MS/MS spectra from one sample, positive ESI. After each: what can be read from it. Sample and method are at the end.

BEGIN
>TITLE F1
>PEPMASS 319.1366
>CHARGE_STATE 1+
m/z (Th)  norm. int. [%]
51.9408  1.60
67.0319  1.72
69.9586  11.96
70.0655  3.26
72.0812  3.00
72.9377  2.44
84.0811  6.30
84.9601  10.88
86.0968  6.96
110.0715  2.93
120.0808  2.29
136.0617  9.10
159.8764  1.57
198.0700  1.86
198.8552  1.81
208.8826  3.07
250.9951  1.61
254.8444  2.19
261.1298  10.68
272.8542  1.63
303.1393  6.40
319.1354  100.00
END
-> By mass alone: 120.0808 C8H10N+, 110.0715 C5H8N3+, 86.0968 C5H12N+, 84.0811 C5H10N+, 72.0812 C4H10N+, 70.0655 C4H8N+. Often a marker: 120.0808 (phenylalanine immonium), 110.0715 (histidine immonium), 86.0968 (leucine or isoleucine immonium); isomers are possible. Retention 131 s.

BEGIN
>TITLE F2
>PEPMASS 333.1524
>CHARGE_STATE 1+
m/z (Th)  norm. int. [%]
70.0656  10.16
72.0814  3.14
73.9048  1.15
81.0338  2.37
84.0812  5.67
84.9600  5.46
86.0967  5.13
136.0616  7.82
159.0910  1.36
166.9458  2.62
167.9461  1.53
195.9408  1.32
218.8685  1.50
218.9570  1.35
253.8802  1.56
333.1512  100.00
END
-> By mass alone: 86.0967 C5H12N+, 84.0812 C5H10N+, 81.0338 C5H5O+, 72.0814 C4H10N+, 70.0656 C4H8N+. Often a marker: 86.0967 (leucine or isoleucine immonium), 84.0812 (lysine or pipecolate immonium), 70.0656 (proline immonium); isomers are possible. Retention 134 s.

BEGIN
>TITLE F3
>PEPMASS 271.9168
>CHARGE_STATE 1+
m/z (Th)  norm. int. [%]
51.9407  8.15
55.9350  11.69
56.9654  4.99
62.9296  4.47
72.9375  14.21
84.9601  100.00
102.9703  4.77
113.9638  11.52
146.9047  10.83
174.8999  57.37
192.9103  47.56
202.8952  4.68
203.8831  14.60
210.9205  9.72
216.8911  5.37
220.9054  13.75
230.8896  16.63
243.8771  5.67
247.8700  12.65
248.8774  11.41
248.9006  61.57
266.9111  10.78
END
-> Likely inorganic or metal-containing ion. (p = 0.80). Retention 112 s.

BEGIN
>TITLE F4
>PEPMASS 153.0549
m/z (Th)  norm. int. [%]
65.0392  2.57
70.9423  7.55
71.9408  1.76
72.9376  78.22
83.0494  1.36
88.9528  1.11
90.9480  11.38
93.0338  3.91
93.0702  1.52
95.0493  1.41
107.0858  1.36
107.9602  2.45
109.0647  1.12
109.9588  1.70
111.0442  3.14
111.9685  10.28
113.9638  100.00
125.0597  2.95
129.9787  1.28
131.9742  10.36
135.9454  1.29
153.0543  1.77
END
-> Best ion formula, uncertain: C8H9O3+. May be an in-source fragment. Some main peaks are unassigned, so the spectrum may be mixed. Retention 119 s.

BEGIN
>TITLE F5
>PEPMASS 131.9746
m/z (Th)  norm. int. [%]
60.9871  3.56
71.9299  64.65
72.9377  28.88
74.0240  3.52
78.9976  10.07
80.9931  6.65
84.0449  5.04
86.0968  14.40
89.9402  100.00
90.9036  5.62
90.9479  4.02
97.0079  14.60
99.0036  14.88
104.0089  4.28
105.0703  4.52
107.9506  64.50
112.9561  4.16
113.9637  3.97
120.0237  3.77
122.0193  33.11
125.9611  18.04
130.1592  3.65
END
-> Likely inorganic or metal-containing ion. A better scan would help confirm this. (p = 0.78). Retention 126 s.

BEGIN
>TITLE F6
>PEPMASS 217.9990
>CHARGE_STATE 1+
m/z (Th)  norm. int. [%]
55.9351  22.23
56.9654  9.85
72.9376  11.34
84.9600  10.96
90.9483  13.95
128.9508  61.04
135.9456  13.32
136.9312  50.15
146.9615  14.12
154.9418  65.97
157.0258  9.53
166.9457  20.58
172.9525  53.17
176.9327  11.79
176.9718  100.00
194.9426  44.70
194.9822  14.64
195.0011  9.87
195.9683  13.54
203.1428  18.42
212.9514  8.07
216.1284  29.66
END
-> Likely inorganic or metal-containing ion. (p = 0.80). Retention 135 s.

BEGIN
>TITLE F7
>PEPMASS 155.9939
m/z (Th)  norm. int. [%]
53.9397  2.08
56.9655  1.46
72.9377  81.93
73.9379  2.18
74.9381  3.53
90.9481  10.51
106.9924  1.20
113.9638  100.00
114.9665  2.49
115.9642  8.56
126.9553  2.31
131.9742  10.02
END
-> Likely inorganic or metal-containing ion. (p = 0.80). Retention 130 s.

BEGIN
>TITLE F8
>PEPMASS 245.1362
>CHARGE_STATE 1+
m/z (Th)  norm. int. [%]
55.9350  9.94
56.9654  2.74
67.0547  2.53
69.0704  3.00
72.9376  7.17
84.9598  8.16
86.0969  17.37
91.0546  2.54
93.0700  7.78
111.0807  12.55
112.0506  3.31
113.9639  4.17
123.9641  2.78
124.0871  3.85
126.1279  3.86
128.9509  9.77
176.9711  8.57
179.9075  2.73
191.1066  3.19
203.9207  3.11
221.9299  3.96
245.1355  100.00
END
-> By mass alone: 126.1279 C8H16N+, 124.0871 C6H10N3+, 112.0506 C4H6N3O+, 93.0700 C7H9+, 91.0546 C7H7+, 86.0969 C5H12N+, 69.0704 C5H9+, 67.0547 C5H7+. Often a marker: 86.0969 (leucine or isoleucine immonium); isomers are possible. Retention 133 s.

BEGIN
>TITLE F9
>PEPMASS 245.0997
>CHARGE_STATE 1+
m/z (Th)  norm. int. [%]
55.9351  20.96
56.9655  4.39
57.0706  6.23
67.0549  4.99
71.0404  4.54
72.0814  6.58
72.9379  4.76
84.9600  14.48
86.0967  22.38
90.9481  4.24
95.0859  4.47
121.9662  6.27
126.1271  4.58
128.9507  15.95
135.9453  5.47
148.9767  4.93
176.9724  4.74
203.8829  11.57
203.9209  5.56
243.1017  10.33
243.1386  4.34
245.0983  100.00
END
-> By mass alone: 95.0859 C7H11+, 86.0967 C5H12N+, 72.0814 C4H10N+, 67.0549 C5H7+, 57.0706 C4H9+. Often a marker: 86.0967 (leucine or isoleucine immonium); isomers are possible. Retention 131 s.

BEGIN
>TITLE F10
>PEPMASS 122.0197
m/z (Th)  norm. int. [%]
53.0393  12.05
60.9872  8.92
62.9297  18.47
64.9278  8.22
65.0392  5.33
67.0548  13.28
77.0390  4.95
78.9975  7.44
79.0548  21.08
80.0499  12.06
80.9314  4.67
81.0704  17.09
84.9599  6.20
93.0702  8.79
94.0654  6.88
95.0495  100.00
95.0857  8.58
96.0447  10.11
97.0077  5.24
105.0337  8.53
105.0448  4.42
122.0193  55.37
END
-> Unknown. Retention 112 s.

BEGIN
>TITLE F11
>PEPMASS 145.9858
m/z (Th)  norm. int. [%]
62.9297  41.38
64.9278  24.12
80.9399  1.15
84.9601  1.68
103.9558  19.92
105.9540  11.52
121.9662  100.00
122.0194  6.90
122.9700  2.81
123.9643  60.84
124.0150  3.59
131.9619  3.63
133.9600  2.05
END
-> Likely inorganic or metal-containing ion. (p = 0.80). Retention 121 s.

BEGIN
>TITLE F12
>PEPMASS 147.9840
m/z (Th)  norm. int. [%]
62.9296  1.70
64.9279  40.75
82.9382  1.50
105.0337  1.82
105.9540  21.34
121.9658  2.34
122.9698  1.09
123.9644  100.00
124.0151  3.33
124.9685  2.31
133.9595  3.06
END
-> Likely inorganic or metal-containing ion. (p = 0.80). Retention 125 s.

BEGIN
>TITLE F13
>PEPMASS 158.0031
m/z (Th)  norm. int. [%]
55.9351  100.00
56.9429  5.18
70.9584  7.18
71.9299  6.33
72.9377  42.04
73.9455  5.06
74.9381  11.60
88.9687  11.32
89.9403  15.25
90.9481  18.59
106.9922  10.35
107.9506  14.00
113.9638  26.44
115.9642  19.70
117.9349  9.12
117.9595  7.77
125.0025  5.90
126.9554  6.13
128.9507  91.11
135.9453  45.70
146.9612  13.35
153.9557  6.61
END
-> Likely inorganic or metal-containing ion. (p = 0.80). Retention 126 s.

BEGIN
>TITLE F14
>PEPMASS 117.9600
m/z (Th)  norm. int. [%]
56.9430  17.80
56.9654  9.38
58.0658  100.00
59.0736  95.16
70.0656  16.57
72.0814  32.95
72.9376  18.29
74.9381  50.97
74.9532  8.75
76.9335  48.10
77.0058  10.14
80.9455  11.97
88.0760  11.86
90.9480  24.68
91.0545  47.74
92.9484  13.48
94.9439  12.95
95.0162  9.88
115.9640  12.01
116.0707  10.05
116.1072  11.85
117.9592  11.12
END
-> Likely inorganic or metal-containing ion. A better scan would help confirm this. (p = 0.78). Retention 114 s.

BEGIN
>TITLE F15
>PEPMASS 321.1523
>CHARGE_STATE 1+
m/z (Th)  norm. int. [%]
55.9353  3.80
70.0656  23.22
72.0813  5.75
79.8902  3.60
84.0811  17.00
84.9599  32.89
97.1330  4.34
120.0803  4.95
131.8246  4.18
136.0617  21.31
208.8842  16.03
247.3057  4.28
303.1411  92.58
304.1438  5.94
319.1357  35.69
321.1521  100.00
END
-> Losses from the precursor: H2O to 303.1411. By mass alone: 120.0803 C8H10N+, 84.0811 C5H10N+, 72.0813 C4H10N+, 70.0656 C4H8N+. Often a marker: 84.0811 (lysine or pipecolate immonium), 70.0656 (proline immonium); isomers are possible. Retention 129 s.

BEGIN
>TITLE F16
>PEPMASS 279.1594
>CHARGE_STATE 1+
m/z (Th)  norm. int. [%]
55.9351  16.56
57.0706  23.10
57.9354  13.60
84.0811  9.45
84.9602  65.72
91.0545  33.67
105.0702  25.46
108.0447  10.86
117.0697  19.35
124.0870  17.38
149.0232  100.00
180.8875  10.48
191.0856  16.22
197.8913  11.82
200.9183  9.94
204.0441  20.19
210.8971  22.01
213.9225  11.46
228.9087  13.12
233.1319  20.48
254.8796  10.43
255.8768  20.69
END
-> Composition C16H23O4+; not identified further. Retention 121 s.

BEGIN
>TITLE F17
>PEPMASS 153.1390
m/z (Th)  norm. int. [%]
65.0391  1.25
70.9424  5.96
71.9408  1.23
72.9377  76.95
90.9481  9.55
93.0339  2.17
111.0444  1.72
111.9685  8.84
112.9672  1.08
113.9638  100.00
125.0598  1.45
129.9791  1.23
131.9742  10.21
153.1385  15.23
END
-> Best ion formula, uncertain: C9H17N2+. This ion alone may not settle the call. Some main peaks are unassigned, so the spectrum may be mixed. Retention 124 s.

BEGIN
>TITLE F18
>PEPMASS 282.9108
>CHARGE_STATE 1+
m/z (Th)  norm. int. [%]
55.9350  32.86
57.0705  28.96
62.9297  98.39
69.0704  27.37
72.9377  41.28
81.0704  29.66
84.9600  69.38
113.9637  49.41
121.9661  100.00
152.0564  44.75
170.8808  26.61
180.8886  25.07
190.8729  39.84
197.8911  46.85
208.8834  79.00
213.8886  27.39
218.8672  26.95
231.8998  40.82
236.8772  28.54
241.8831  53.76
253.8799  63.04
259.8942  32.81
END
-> Likely inorganic or metal-containing ion. (p = 0.80). Retention 112 s.

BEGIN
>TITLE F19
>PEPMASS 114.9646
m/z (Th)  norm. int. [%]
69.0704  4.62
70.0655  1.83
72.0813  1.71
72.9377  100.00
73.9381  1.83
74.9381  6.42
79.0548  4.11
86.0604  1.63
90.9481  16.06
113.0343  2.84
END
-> Likely inorganic or metal-containing ion. (p = 0.80). Retention 121 s.

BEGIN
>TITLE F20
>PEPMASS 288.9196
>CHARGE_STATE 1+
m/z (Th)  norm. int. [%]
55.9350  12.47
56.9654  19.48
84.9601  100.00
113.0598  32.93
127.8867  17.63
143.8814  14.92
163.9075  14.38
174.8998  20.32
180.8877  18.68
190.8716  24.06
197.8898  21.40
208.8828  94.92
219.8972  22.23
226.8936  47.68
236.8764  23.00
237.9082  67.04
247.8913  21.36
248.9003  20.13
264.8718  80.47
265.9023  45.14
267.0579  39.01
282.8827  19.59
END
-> Likely inorganic or metal-containing ion. (p = 0.80). Retention 122 s.

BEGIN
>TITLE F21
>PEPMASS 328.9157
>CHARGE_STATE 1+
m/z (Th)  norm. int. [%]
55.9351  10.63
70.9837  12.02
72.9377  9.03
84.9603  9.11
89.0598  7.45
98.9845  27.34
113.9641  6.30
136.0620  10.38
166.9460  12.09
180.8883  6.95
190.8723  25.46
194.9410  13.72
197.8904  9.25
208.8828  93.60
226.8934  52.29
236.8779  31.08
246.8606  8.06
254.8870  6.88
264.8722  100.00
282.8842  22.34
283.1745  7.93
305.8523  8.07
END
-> Likely inorganic or metal-containing ion. (p = 0.80). Retention 121 s.

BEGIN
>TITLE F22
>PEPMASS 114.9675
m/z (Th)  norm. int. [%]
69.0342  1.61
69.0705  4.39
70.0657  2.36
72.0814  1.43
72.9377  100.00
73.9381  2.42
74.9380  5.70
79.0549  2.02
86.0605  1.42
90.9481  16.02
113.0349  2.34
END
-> Likely inorganic or metal-containing ion. (p = 0.80). Retention 114 s.

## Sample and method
Acquired on: Q Exactive Plus
Study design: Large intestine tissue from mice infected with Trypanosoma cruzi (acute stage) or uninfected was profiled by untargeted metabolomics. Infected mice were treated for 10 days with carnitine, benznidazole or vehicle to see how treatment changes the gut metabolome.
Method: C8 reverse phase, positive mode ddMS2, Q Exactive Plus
Run type: blank
Dataset: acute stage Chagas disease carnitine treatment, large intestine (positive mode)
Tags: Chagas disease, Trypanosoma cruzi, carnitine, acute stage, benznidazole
